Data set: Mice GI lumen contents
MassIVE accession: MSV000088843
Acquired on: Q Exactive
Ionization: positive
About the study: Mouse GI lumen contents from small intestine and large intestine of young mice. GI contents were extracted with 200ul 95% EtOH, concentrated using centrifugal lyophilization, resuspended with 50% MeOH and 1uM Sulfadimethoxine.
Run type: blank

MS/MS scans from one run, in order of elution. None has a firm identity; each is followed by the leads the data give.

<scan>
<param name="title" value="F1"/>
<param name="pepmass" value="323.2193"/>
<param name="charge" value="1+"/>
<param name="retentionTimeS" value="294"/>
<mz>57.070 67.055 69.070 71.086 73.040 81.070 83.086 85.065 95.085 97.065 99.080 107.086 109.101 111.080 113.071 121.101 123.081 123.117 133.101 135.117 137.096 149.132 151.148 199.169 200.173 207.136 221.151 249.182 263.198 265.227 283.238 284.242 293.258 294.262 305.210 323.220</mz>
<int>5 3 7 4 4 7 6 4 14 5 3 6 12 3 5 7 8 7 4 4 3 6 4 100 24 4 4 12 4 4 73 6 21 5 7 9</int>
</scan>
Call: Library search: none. No confident formula. Small ions: 123.081 C8H11O+, 109.101 C8H13+, 107.086 C8H11+, 95.085 C7H11+, 83.086 C6H11+, 81.070 C6H9+, 69.070 C5H9+, 57.070 C4H9+.

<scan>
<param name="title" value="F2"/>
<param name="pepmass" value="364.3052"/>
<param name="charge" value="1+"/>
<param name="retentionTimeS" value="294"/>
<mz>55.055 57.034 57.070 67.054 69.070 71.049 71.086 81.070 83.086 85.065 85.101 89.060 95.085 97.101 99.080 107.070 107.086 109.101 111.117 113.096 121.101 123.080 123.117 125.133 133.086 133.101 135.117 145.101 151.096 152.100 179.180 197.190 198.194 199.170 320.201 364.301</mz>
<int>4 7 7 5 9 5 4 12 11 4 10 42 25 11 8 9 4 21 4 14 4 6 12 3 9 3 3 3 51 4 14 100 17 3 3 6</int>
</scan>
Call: C19H42NO5+; most likely C19H38O5 as [M+NH4]+. No structure assigned.
Annotated peaks: 55.055 = C4H7+; 57.034 = C3H5O+; 57.070 = C4H9+; 67.054 = C5H7+; 69.070 = C5H9+; 71.049 = C4H7O+; 81.070 = C6H9+; 83.086 = C6H11+; 85.065 = C5H9O+; 85.101 = C6H13+; 95.085 = C7H11+; 97.101 = C7H13+; 99.080 = C6H11O+; 107.070 = C4H11O3+; 109.101 = C8H13+; 111.117 = C8H15+; 113.096 = C7H13O+; 123.080 = C8H11O+; 151.096 = C6H15O4+; 179.180 = C13H23+; 197.190 = C13H25O+

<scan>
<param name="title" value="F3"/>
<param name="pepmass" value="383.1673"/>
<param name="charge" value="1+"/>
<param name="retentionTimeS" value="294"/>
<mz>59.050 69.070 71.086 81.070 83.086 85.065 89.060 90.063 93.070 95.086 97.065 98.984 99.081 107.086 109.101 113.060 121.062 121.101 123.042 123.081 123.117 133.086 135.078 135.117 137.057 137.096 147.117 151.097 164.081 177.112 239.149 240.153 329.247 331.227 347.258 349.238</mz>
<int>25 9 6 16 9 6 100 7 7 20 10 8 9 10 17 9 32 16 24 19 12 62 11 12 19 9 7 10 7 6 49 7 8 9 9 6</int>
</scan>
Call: C17H28NaO8+; most likely C17H28O8 as [M+Na]+. No structure assigned. This ion alone may not settle the call.
Annotated peaks: 59.050 = C3H7O+; 69.070 = C5H9+; 71.086 = C5H11+; 81.070 = C6H9+; 83.086 = C6H11+; 85.065 = C5H9O+; 89.060 = C4H9O2+; 93.070 = C7H9+; 95.086 = C7H11+; 97.065 = C6H9O+; 99.081 = C6H11O+; 107.086 = C8H11+; 109.101 = C8H13+; 113.060 = C6H9O2+; 121.062 = C6H10NaO+; 123.042 = C5H8NaO2+; 123.081 = C8H11O+; 133.086 = C6H13O3+; 135.078 = C7H12NaO+; 135.117 = C10H15+; 137.057 = C6H10NaO2+; 137.096 = C9H13O+; 147.117 = C11H15+; 151.097 = C6H15O4+; 177.112 = C8H17O4+; 239.149 = C10H23O6+

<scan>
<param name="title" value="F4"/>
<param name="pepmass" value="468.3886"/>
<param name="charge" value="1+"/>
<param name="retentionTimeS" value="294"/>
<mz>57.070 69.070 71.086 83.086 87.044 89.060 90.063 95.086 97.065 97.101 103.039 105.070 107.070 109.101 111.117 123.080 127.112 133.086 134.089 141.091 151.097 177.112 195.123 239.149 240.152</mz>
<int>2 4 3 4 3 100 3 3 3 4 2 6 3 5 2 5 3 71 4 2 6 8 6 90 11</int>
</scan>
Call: Tentatively Hexaethylene glycol monododecyl ether, CCCCCCCCCCCCOCCOCCOCCOCCOCCOCCO or a related isomer (C24H50O7, [M+NH4]+).
Candidates for C24H50O7 [M+NH4]+, with the chance of each: 8% OCCCCCCCCCCCCCCOCCOCCOCCOCCOCCO (in silico); 6% CCCCCCCCCCCCC(O)COCCOCCOCCOCCOCCO; 4% Hexaethylene glycol monododecyl ether, CCCCCCCCCCCCOCCOCCOCCOCCOCCOCCO; 82% none of these
Annotated peaks: 83.086 = C6H11+; 105.070 = C8H9+; 109.101 = C8H13+; 123.080 = C8H11O+; 151.097 = C6H15O4+; 195.123 = C8H19O5+; 239.149 = C10H23O6+

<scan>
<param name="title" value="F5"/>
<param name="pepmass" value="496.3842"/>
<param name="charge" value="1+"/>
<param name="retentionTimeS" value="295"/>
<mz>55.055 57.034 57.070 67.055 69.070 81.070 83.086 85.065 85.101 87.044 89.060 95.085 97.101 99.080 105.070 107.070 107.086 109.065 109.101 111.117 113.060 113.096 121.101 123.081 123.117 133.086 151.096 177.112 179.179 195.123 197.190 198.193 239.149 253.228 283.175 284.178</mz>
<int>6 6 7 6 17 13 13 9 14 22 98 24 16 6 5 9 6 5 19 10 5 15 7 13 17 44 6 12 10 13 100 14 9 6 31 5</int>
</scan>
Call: C25H54NO8+; most likely C25H50O8 as [M+NH4]+. No structure assigned.
Annotated peaks: 55.055 = C4H7+; 57.034 = C3H5O+; 57.070 = C4H9+; 67.055 = C5H7+; 69.070 = C5H9+; 81.070 = C6H9+; 83.086 = C6H11+; 85.065 = C5H9O+; 85.101 = C6H13+; 87.044 = C4H7O2+; 89.060 = C4H9O2+; 95.085 = C7H11+; 97.101 = C7H13+; 99.080 = C6H11O+; 105.070 = C8H9+; 107.070 = C4H11O3+; 107.086 = C8H11+; 109.065 = C7H9O+; 109.101 = C8H13+; 111.117 = C8H15+; 113.060 = C6H9O2+; 113.096 = C7H13O+; 123.081 = C8H11O+; 133.086 = C6H13O3+; 151.096 = C6H15O4+; 177.112 = C8H17O4+; 179.179 = C13H23+; 195.123 = C8H19O5+; 197.190 = C13H25O+; 239.149 = C10H23O6+; 283.175 = C12H27O7+

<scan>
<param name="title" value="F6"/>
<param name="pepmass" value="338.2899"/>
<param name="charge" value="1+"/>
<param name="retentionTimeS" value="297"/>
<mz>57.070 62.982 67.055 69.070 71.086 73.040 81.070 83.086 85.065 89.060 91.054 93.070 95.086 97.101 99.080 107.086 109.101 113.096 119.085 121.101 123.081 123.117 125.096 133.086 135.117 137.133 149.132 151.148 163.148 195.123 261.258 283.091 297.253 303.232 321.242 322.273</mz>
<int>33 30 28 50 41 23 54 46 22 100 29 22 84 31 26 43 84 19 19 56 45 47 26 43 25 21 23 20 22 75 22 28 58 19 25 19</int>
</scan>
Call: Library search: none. No confident formula. Small ions: 151.148 C11H19+, 137.133 C10H17+, 135.117 C10H15+, 133.086 C6H13O3+, 125.096 C8H13O+, 123.081 C8H11O+, 119.085 C9H11+, 113.096 C7H13O+, 109.101 C8H13+, 107.086 C8H11+, 99.080 C6H11O+, 97.101 C7H13+, 95.086 C7H11+, 93.070 C7H9+, 91.054 C7H7+, 89.060 C4H9O2+, 85.065 C5H9O+, 83.086 C6H11+, 81.070 C6H9+, 73.040 C2H5N2O+, 71.086 C5H11+, 69.070 C5H9+, 67.055 C5H7+, 57.070 C4H9+. Commonly read as 133.086 (polyethylene glycol unit), 91.054 (benzyl or tropylium), 89.060 (polyethylene glycol unit), though other structures fit.

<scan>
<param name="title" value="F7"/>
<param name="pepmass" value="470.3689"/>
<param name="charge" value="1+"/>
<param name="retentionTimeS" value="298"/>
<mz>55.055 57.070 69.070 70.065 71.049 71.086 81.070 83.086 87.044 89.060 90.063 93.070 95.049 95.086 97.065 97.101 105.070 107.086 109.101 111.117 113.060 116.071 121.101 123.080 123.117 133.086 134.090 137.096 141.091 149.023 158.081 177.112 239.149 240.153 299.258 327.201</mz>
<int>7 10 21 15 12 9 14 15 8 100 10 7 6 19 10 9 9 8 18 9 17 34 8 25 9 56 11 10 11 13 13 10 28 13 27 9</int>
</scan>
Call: Tentative composition C23H52NO8+. This ion alone may not settle the call.
Annotated peaks: 55.055 = C4H7+; 57.070 = C4H9+; 69.070 = C5H9+; 70.065 = C4H8N+; 71.049 = C4H7O+; 71.086 = C5H11+; 81.070 = C6H9+; 83.086 = C6H11+; 87.044 = C4H7O2+; 89.060 = C4H9O2+; 93.070 = C7H9+; 95.049 = C6H7O+; 95.086 = C7H11+; 97.065 = C6H9O+; 97.101 = C7H13+; 105.070 = C8H9+; 107.086 = C8H11+; 109.101 = C8H13+; 111.117 = C8H15+; 113.060 = C6H9O2+; 116.071 = C5H10NO2+; 123.080 = C8H11O+; 133.086 = C6H13O3+; 137.096 = C9H13O+; 141.091 = C8H13O2+; 158.081 = C7H12NO3+; 177.112 = C8H17O4+; 239.149 = C10H23O6+; 327.201 = C14H31O8+

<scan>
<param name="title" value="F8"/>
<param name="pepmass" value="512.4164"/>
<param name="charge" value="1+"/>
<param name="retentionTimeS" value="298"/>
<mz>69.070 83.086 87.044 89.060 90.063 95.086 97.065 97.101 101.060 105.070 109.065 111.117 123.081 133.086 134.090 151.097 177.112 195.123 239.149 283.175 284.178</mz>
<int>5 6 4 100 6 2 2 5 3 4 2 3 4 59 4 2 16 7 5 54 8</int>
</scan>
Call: C26H58NO8+; most likely C26H54O8 as [M+NH4]+. No structure assigned.
Candidates for C26H54O8 [M+NH4]+, with the chance of each: 5% CCCCCCCCCCCCC(O)COCCOCCOCCOCCOCCOCCO; 5% Dodecylheptaglycol, CCCCCCCCCCCCOCCOCCOCCOCCOCCOCCOCCO; 90% none of these
Annotated peaks: 69.070 = C5H9+; 83.086 = C6H11+; 89.060 = C4H9O2+; 97.101 = C7H13+; 105.070 = C8H9+; 123.081 = C8H11O+; 133.086 = C6H13O3+; 177.112 = C8H17O4+; 195.123 = C8H19O5+; 239.149 = C10H23O6+; 283.175 = C12H27O7+

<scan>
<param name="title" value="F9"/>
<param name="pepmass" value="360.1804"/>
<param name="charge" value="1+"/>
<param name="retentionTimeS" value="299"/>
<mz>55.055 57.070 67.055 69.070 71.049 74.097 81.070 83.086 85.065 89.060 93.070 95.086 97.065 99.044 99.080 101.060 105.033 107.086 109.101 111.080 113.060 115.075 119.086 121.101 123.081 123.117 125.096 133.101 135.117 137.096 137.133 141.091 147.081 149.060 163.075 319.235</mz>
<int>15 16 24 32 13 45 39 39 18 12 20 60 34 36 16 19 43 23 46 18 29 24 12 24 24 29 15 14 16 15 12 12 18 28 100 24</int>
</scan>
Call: Tentative composition C20H26NO5+.
Annotated peaks: 55.055 = C4H7+; 57.070 = C4H9+; 67.055 = C5H7+; 69.070 = C5H9+; 71.049 = C4H7O+; 74.097 = C4H12N+; 81.070 = C6H9+; 83.086 = C6H11+; 85.065 = C5H9O+; 93.070 = C7H9+; 95.086 = C7H11+; 97.065 = C6H9O+; 99.044 = C5H7O2+; 99.080 = C6H11O+; 101.060 = C5H9O2+; 105.033 = C7H5O+; 107.086 = C8H11+; 109.101 = C8H13+; 111.080 = C7H11O+; 113.060 = C6H9O2+; 115.075 = C6H11O2+; 119.086 = C9H11+; 123.081 = C8H11O+; 125.096 = C8H13O+; 133.101 = C10H13+; 135.117 = C10H15+; 137.096 = C9H13O+; 137.133 = C10H17+; 141.091 = C8H13O2+; 147.081 = C10H11O+; 149.060 = C9H9O2+; 163.075 = C10H11O2+

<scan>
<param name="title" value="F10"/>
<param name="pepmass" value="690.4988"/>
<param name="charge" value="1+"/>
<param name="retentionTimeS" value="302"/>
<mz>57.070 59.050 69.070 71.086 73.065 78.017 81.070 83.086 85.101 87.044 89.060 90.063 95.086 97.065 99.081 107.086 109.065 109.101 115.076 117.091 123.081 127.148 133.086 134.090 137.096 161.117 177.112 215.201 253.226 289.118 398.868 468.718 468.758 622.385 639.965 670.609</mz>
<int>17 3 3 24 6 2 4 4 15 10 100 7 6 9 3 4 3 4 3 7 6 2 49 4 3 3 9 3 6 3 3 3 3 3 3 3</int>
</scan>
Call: [M+NH4]+ of C33H68O13; best candidate, uncertain: CCCCCCCCCOCCOCCOCCOCCOCCOCCOCCOCCOCCOCCOCCOCCO. Class: Organooxygen compounds.
Candidates for C33H68O13 [M+NH4]+, with the chance of each: 51% CCCCCCCCCOCCOCCOCCOCCOCCOCCOCCOCCOCCOCCOCCOCCO; 49% none of these
Annotated peaks: 57.070 = C4H9+; 71.086 = C5H11+; 73.065 = C4H9O+; 83.086 = C6H11+; 85.101 = C6H13+; 87.044 = C4H7O2+; 89.060 = C4H9O2+; 95.086 = C7H11+; 97.065 = C6H9O+; 117.091 = C6H13O2+; 123.081 = C8H11O+; 133.086 = C6H13O3+; 177.112 = C8H17O4+

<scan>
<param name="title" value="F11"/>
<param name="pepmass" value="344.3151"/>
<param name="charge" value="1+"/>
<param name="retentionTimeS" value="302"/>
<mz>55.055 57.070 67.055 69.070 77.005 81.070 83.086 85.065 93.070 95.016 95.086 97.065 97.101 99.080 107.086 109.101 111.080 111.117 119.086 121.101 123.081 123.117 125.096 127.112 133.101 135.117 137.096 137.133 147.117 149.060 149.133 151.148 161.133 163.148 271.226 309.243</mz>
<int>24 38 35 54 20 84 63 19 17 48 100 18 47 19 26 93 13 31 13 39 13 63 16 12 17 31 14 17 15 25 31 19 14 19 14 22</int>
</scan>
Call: Tentative composition C20H42NO3+.
Annotated peaks: 55.055 = C4H7+; 57.070 = C4H9+; 67.055 = C5H7+; 69.070 = C5H9+; 81.070 = C6H9+; 83.086 = C6H11+; 85.065 = C5H9O+; 93.070 = C7H9+; 95.086 = C7H11+; 97.065 = C6H9O+; 97.101 = C7H13+; 99.080 = C6H11O+; 107.086 = C8H11+; 109.101 = C8H13+; 111.080 = C7H11O+; 111.117 = C8H15+; 119.086 = C9H11+; 123.081 = C8H11O+; 125.096 = C8H13O+; 127.112 = C8H15O+; 133.101 = C10H13+; 135.117 = C10H15+; 137.096 = C9H13O+; 137.133 = C10H17+; 147.117 = C11H15+; 149.133 = C11H17+; 151.148 = C11H19+; 161.133 = C12H17+; 163.148 = C12H19+; 271.226 = C16H31O3+

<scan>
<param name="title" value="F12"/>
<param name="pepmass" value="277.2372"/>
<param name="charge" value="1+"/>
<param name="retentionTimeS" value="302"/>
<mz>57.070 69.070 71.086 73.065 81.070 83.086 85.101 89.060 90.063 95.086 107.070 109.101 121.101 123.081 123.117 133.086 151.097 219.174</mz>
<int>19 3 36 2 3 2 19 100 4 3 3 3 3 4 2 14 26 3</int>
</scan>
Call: [M+H]+ of C15H32O4; best candidate, uncertain: 2-[2-(2-nonoxyethoxy)ethoxy]ethanol, CCCCCCCCCOCCOCCOCCO. Class: Organooxygen compounds.
Candidates for C15H32O4 [M+H]+, with the chance of each: 62% 2-[2-(2-nonoxyethoxy)ethoxy]ethanol, CCCCCCCCCOCCOCCOCCO; 38% none of these
Annotated peaks: 57.070 = C4H9+; 71.086 = C5H11+; 85.101 = C6H13+; 151.097 = C6H15O4+

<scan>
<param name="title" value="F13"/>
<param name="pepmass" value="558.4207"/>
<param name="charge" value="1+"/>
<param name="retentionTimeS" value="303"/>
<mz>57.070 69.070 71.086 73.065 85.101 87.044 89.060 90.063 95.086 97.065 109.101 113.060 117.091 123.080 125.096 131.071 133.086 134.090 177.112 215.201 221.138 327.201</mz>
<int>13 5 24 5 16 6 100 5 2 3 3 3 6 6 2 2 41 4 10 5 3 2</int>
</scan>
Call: [M+NH4]+ of C27H56O10; best candidate, uncertain: CCCCCCCCCOCCOCCOCCOCCOCCOCCOCCOCCOCCO. Class: Organooxygen compounds.
Candidates for C27H56O10 [M+NH4]+, with the chance of each: 53% CCCCCCCCCOCCOCCOCCOCCOCCOCCOCCOCCOCCO; 47% none of these
Annotated peaks: 57.070 = C4H9+; 69.070 = C5H9+; 71.086 = C5H11+; 73.065 = C4H9O+; 85.101 = C6H13+; 87.044 = C4H7O2+; 89.060 = C4H9O2+; 117.091 = C6H13O2+; 123.080 = C8H11O+; 133.086 = C6H13O3+; 177.112 = C8H17O4+; 215.201 = C13H27O2+

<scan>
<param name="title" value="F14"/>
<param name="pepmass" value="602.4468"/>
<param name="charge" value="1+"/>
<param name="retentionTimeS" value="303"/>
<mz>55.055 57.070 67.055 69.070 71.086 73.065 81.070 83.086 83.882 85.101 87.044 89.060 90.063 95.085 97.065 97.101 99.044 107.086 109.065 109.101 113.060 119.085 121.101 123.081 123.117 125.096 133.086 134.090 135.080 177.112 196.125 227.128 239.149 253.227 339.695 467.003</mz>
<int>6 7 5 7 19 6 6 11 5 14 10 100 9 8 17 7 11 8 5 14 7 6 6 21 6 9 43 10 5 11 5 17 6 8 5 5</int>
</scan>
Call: Tentatively CCCCCCCCCOCCOCCOCCOCCOCCOCCOCCOCCOCCOCCO or a related isomer (C29H60O11, [M+NH4]+). Class: Organooxygen compounds.
Candidates for C29H60O11 [M+NH4]+, with the chance of each: 38% CCCCCCCCCOCCOCCOCCOCCOCCOCCOCCOCCOCCOCCO; 62% none of these
Annotated peaks: 55.055 = C4H7+; 57.070 = C4H9+; 67.055 = C5H7+; 69.070 = C5H9+; 71.086 = C5H11+; 73.065 = C4H9O+; 81.070 = C6H9+; 83.086 = C6H11+; 85.101 = C6H13+; 87.044 = C4H7O2+; 89.060 = C4H9O2+; 95.085 = C7H11+; 97.065 = C6H9O+; 97.101 = C7H13+; 99.044 = C5H7O2+; 107.086 = C8H11+; 109.065 = C7H9O+; 109.101 = C8H13+; 113.060 = C6H9O2+; 119.085 = C9H11+; 123.081 = C8H11O+; 125.096 = C8H13O+; 133.086 = C6H13O3+; 135.080 = C9H11O+; 177.112 = C8H17O4+; 227.128 = C12H19O4+; 239.149 = C10H23O6+

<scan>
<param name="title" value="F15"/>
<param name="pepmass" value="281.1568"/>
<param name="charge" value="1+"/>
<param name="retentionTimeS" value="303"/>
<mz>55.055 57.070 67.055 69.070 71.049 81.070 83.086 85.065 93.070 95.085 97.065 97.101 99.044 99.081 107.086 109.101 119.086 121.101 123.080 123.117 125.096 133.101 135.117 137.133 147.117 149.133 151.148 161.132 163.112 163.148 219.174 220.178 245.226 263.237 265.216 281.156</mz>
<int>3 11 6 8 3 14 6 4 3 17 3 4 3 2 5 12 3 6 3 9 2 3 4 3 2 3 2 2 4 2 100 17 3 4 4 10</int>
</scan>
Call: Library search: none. Tentative formulas, best first: C16H25O2S+ 0.66. If C16H25O2S+: main product ions: 219.174 C15H23O+, 163.112 C11H15O+, 135.117 C10H15+, 109.101 C8H13+, 107.086 C8H11+, 97.101 C7H13+, 95.085 C7H11+, 85.065 C5H9O+, 83.086 C6H11+, 81.070 C6H9+, 69.070 C5H9+, 67.055 C5H7+, 57.070 C4H9+.

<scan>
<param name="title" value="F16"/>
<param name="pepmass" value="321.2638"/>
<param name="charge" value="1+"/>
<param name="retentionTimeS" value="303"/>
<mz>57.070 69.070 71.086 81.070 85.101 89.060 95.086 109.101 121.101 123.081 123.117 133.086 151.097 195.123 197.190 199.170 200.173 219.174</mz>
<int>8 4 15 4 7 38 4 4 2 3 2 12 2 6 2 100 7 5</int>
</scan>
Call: The ion is C17H37O5+. Some main peaks are unassigned, so the spectrum may be mixed.
